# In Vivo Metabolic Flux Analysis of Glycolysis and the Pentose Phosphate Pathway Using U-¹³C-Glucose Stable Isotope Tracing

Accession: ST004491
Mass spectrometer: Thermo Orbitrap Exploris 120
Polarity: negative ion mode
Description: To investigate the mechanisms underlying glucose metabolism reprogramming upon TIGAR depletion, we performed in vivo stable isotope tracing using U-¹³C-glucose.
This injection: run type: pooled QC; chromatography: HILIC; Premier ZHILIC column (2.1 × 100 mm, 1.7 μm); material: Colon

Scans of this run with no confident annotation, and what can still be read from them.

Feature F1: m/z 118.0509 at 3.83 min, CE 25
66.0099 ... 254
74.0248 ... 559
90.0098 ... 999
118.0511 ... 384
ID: Composition C4H8NO3-; not identified further.

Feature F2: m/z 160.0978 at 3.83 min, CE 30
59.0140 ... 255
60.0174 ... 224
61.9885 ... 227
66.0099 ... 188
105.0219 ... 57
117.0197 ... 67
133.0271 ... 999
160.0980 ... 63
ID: Tentative composition C7H14NO3-. The spectrum may be mixed.

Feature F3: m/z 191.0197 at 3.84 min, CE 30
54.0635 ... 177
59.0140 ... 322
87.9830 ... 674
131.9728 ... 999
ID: Tentative composition C6H7O7-. Some main peaks are unassigned, so the spectrum may be mixed. The spectrum may be mixed.
